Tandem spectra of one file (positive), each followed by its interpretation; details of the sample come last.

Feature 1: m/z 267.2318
55.0546:55[C4H7+] 57.0702:39[C4H9+] 67.0544:74[C5H7+] 69.0700:69[C5H9+] 71.0855:20[C5H11+] 79.0543:31[C6H7+] 81.0699:99[C6H9+] 83.0855:40[C6H11+] 91.0543:33[C7H7+] 93.0699:39[C7H9+] 95.0856:91[C7H11+] 97.0650:15[C6H9O+] 97.1012:32[C7H13+] 98.9842:61 105.0701:29[C8H9+] 107.0855:30[C8H11+] 109.1011:45[C8H13+] 111.1169:14[C8H15+] 119.0854:34[C9H11+] 121.1010:34[C9H13+] 123.1168:21[C9H15+] 133.1012:46[C10H13+] 135.1167:26[C10H15+] 147.1169:28 161.1326:24 217.1952:100[C16H25+] 235.2059:89[C16H27O+] 267.2339:20[C17H31O2+ (precursor)]
Annotation: Composition C17H31O2+; not identified further. RT 3.1 min.

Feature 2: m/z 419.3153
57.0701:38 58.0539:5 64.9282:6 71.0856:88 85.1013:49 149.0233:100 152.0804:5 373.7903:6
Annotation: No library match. Formula candidates: C26H43O4+ (score 0.89, explains 78%). The first would be C26H42O4 as [M+H]+. Assuming C26H43O4+: assigned ions: 149.0233 C8H5O3+, 85.1013 C6H13+, 71.0856 C5H11+, 57.0701 C4H9+. RT 4.1 min.

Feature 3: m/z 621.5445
55.0546:57[C4H7+] 57.0337:6[C3H5O+] 57.0700:34[C4H9+] 67.0543:54[C5H7+] 69.0699:62[C5H9+] 71.0855:14[C5H11+] 79.0543:13[C6H7+] 81.0701:64[C6H9+] 83.0857:49[C6H11+] 93.0698:15[C7H9+] 95.0856:64[C7H11+] 97.1011:26[C7H13+] 107.0853:14[C8H11+] 109.1010:25[C8H13+] 111.1171:7[C8H15+] 121.1009:29[C9H13+] 123.1170:7[C9H15+] 135.1168:11[C10H15+] 149.1321:6[C11H17+] 247.2424:7[C18H31+] 263.2563:6 265.2518:33[C18H33O+] 339.2879:100 341.3045:7[C21H41O3+] 529.4937:9 555.6666:8 603.5286:13 621.5432:28[C39H73O5+ (precursor)]
Annotation: Composition C39H73O5+; not identified further. Class: Glycerolipids. RT 4.7 min.

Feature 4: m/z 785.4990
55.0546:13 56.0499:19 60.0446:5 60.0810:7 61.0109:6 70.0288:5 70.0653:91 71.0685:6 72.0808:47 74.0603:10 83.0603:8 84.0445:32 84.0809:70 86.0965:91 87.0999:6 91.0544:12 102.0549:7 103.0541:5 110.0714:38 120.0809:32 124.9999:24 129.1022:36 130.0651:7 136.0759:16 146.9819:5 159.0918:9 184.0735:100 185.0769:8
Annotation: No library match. Formula: undetermined. By mass alone: 159.0918 C10H11N2+, 136.0759 C8H10NO+, 130.0651 C9H8N+, 129.1022 C6H13N2O+, 120.0809 C8H10N+, 110.0714 C5H8N3+, 102.0549 C4H8NO2+, 91.0544 C7H7+, 86.0965 C5H12N+, 84.0809 C5H10N+, 84.0445 C4H6NO+, 83.0603 C4H7N2+, 74.0603 C3H8NO+, 72.0808 C4H10N+, 70.0653 C4H8N+, 70.0288 C3H4NO+, 60.0810 C3H10N+, 56.0499 C3H6N+, 55.0546 C4H7+. RT 5.9 min.

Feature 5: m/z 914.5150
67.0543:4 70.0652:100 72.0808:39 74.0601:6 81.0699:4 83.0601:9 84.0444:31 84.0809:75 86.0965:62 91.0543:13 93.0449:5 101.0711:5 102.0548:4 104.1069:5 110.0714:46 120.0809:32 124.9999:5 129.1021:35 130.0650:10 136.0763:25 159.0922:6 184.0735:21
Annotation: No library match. Formula: undetermined. By mass alone: 159.0922 C10H11N2+, 136.0763 C8H10NO+, 130.0650 C9H8N+, 129.1021 C6H13N2O+, 120.0809 C8H10N+, 110.0714 C5H8N3+, 93.0449 C5H5N2+, 91.0543 C7H7+, 86.0965 C5H12N+, 84.0809 C5H10N+, 84.0444 C4H6NO+, 83.0601 C4H7N2+, 74.0601 C3H8NO+, 72.0808 C4H10N+, 70.0652 C4H8N+. RT 5.7 min.

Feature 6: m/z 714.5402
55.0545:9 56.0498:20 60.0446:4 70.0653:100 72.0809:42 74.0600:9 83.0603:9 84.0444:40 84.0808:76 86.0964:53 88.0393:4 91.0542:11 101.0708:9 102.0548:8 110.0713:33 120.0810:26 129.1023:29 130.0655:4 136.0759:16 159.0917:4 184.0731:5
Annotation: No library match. Formula: undetermined. By mass alone: 136.0759 C8H10NO+, 129.1023 C6H13N2O+, 120.0810 C8H10N+, 110.0713 C5H8N3+, 102.0548 C4H8NO2+, 101.0708 C4H9N2O+, 91.0542 C7H7+, 86.0964 C5H12N+, 84.0808 C5H10N+, 84.0444 C4H6NO+, 83.0603 C4H7N2+, 74.0600 C3H8NO+, 72.0809 C4H10N+, 70.0653 C4H8N+, 56.0498 C3H6N+, 55.0545 C4H7+. RT 5.9 min.

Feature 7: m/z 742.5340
57.0702:12[C4H9+] 60.0810:6[C3H10N+] 71.0730:8 71.0856:7[C5H11+] 81.0699:4[C6H9+] 85.1012:4[C6H13+] 86.0964:54[C5H12N+] 95.0855:6[C7H11+] 98.9842:4 124.9998:23 146.9817:27[C2H5NaO4P+] 184.0734:100 559.4687:8[C34H64NaO4+] 683.4626:5[C36H69NaO8P+] 742.5430:4[C39H78NNaO8P+ (precursor)]
Annotation: Tentative composition C39H78NNaO8P+. Class: Glycerophospholipids. Another ion of the same compound would help confirm this. RT 3.2 min.

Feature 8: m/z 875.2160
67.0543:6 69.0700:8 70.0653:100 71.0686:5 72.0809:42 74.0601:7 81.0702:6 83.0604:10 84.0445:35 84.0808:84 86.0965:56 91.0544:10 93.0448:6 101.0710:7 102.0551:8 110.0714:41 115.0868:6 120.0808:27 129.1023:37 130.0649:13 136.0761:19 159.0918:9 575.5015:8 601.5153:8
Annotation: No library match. Formula: undetermined. By mass alone: 159.0918 C10H11N2+, 136.0761 C8H10NO+, 130.0649 C9H8N+, 129.1023 C6H13N2O+, 120.0808 C8H10N+, 115.0868 C5H11N2O+, 110.0714 C5H8N3+, 102.0551 C4H8NO2+, 101.0710 C4H9N2O+, 93.0448 C5H5N2+, 91.0544 C7H7+, 86.0965 C5H12N+, 84.0808 C5H10N+, 84.0445 C4H6NO+, 83.0604 C4H7N2+, 81.0702 C6H9+, 74.0601 C3H8NO+, 72.0809 C4H10N+, 70.0653 C4H8N+, 69.0700 C5H9+, 67.0543 C5H7+. RT 5.9 min.

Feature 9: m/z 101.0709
55.0546:6 56.0499:5[C3H6N+] 59.0607:100[C2H7N2+] 60.0446:9[C2H6NO+] 101.0712:10[C4H9N2O+ (precursor)]
Annotation: Ion C4H9N2O+, likely [M+H]+ of C4H8N2O; structure open. Class: Carboxylic acids and derivatives. RT 3.4 min.
Chance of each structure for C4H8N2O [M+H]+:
- N-(1-aminoethylidene)acetamide, CC(=O)N=C(C)N: 0.10
- N-(methyliminomethyl)acetamide, CN=CNC(C)=O: 0.05
- something else: 0.85

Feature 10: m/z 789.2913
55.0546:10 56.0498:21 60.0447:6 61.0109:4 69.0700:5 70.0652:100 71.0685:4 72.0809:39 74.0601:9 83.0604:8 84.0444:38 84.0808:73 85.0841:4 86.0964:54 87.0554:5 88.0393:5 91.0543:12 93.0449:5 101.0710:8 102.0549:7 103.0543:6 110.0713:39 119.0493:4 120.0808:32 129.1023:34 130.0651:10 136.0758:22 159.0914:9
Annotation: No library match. Formula: undetermined. By mass alone: 159.0914 C10H11N2+, 136.0758 C8H10NO+, 130.0651 C9H8N+, 129.1023 C6H13N2O+, 120.0808 C8H10N+, 110.0713 C5H8N3+, 103.0543 C8H7+, 102.0549 C4H8NO2+, 101.0710 C4H9N2O+, 91.0543 C7H7+, 86.0964 C5H12N+, 84.0808 C5H10N+, 84.0444 C4H6NO+, 83.0604 C4H7N2+, 74.0601 C3H8NO+, 72.0809 C4H10N+, 70.0652 C4H8N+, 60.0447 C2H6NO+, 56.0498 C3H6N+, 55.0546 C4H7+. RT 2.6 min.

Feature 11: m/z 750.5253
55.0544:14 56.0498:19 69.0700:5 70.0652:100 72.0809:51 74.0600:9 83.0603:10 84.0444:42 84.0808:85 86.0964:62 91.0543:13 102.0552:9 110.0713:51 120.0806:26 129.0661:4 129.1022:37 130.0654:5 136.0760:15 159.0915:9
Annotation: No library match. Formula candidates: C41H72N3O9+ (score 0.11, explains 100%). By mass alone: 159.0915 C10H11N2+, 136.0760 C8H10NO+, 129.1022 C6H13N2O+, 120.0806 C8H10N+, 110.0713 C5H8N3+, 102.0552 C4H8NO2+, 91.0543 C7H7+, 86.0964 C5H12N+, 84.0808 C5H10N+, 84.0444 C4H6NO+, 83.0603 C4H7N2+, 74.0600 C3H8NO+, 72.0809 C4H10N+, 70.0652 C4H8N+, 69.0700 C5H9+, 56.0498 C3H6N+, 55.0544 C4H7+. RT 6.0 min.

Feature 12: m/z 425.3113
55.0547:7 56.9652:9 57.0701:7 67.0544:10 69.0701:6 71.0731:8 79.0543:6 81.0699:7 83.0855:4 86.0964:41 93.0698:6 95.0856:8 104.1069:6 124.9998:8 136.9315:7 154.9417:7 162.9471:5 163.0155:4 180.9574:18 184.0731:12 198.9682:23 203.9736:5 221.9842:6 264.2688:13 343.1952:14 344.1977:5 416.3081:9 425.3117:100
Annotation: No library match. Formula: undetermined. By mass alone: 104.1069 C5H14NO+, 95.0856 C7H11+, 93.0698 C7H9+, 86.0964 C5H12N+, 83.0855 C6H11+, 81.0699 C6H9+, 79.0543 C6H7+, 69.0701 C5H9+, 67.0544 C5H7+, 57.0701 C4H9+, 55.0547 C4H7+. RT 5.7 min.

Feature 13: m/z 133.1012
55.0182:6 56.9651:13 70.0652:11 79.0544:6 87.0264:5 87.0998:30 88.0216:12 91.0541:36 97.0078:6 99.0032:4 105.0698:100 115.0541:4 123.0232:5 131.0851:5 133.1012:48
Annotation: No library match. Formula: undetermined. Losses from the precursor: C2H4 to 105.0698, C3H6 to 91.0541. By mass alone: 105.0698 C8H9+, 91.0541 C7H7+, 79.0544 C6H7+. RT 6.9 min.

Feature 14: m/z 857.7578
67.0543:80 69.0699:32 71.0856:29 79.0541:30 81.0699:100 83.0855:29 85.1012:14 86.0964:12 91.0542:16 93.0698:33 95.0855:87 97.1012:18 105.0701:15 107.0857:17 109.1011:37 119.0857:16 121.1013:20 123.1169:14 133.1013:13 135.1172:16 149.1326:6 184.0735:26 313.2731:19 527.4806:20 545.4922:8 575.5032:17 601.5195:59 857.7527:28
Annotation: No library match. Formula: undetermined. By mass alone: 149.1326 C11H17+, 135.1172 C10H15+, 133.1013 C10H13+, 123.1169 C9H15+, 121.1013 C9H13+, 119.0857 C9H11+, 109.1011 C8H13+, 107.0857 C8H11+, 105.0701 C8H9+, 97.1012 C7H13+, 95.0855 C7H11+, 93.0698 C7H9+, 91.0542 C7H7+, 86.0964 C5H12N+, 85.1012 C6H13+, 83.0855 C6H11+, 81.0699 C6H9+, 79.0541 C6H7+, 71.0856 C5H11+, 69.0699 C5H9+, 67.0543 C5H7+. RT 5.5 min.

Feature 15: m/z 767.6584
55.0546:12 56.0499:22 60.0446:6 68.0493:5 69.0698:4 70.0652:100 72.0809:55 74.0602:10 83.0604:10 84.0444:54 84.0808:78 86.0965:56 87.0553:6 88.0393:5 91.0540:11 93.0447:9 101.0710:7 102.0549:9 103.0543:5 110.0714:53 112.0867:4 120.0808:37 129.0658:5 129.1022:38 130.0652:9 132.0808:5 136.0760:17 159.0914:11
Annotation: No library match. Formula: undetermined. By mass alone: 159.0914 C10H11N2+, 136.0760 C8H10NO+, 132.0808 C9H10N+, 130.0652 C9H8N+, 129.1022 C6H13N2O+, 120.0808 C8H10N+, 110.0714 C5H8N3+, 103.0543 C8H7+, 102.0549 C4H8NO2+, 101.0710 C4H9N2O+, 93.0447 C5H5N2+, 91.0540 C7H7+, 88.0393 C3H6NO2+, 87.0553 C3H7N2O+, 86.0965 C5H12N+, 84.0808 C5H10N+, 84.0444 C4H6NO+, 83.0604 C4H7N2+, 74.0602 C3H8NO+, 72.0809 C4H10N+, 70.0652 C4H8N+, 60.0446 C2H6NO+, 56.0499 C3H6N+, 55.0546 C4H7+. RT 5.9 min.

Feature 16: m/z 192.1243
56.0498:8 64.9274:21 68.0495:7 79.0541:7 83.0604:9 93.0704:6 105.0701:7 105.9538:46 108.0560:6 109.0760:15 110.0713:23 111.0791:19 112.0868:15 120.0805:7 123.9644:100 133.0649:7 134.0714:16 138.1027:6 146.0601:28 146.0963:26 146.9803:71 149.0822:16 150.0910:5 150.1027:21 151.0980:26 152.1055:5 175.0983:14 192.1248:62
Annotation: Tentative composition C9H14N5+. RT 3.6 min.

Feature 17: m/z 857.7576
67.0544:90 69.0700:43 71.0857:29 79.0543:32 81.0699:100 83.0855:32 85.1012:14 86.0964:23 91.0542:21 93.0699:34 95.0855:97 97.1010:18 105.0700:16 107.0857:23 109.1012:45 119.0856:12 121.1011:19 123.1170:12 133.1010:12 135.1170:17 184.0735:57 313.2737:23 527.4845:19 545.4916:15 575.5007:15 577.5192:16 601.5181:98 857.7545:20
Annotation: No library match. Formula: undetermined. By mass alone: 135.1170 C10H15+, 133.1010 C10H13+, 123.1170 C9H15+, 121.1011 C9H13+, 119.0856 C9H11+, 109.1012 C8H13+, 107.0857 C8H11+, 105.0700 C8H9+, 97.1010 C7H13+, 95.0855 C7H11+, 93.0699 C7H9+, 91.0542 C7H7+, 86.0964 C5H12N+, 85.1012 C6H13+, 83.0855 C6H11+, 81.0699 C6H9+, 79.0543 C6H7+, 71.0857 C5H11+, 69.0700 C5H9+, 67.0544 C5H7+. RT 3.7 min.

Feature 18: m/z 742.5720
55.0545:5[C4H7+] 56.0498:5[C3H6N+] 57.0338:22[C3H5O+] 57.0702:78[C4H9+] 67.0545:7[C5H7+] 71.0730:22 71.0856:45[C5H11+] 81.0699:8[C6H9+] 83.0855:5[C6H11+] 85.1012:27[C6H13+] 86.0964:100[C5H12N+] 95.0855:8[C7H11+] 124.9998:4 146.9817:48[C2H5NaO4P+] 184.0734:17 537.5248:23[C35H69O3+] 559.5077:6 601.5189:5 683.4967:40[C37H73NaO7P+] 742.5717:18[C40H82NNaO7P+ (precursor)]
Annotation: Tentative composition C40H82NNaO7P+. RT 5.6 min.

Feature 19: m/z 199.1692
55.0546:73[C4H7+] 57.0703:33[C4H9+] 67.0544:23[C5H7+] 69.0700:52[C5H9+] 74.0965:100 78.9971:16 79.0544:21[C6H7+] 81.0699:51[C6H9+] 83.0855:56[C6H11+] 91.0543:15[C7H7+] 93.0699:30[C7H9+] 95.0856:24[C7H11+] 97.0649:26[C6H9O+] 97.1013:34[C7H13+] 100.0757:27 106.9918:40 107.0854:42[C8H11+] 111.0440:27 111.0803:17[C7H11O+] 121.1012:28[C9H13+] 125.0026:32 125.0958:18[C8H13O+] 135.1169:19[C10H15+] 157.1014:16 158.0027:26 163.1481:50[C12H19+] 181.1223:18 181.1585:23[C12H21O+]
Annotation: Composition C12H23O2+; not identified further. RT 2.7 min.

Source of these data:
Source: Mus musculus
Instrument: Q Exactive
Preparation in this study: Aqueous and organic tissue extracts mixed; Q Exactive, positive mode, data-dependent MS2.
Extract: aqueous and organic extracts mixed
Method: Q Exactive, positive mode, ddMS2
Material: oesophagus tissue
Dataset: Mice GIMap Oesophagus Positive
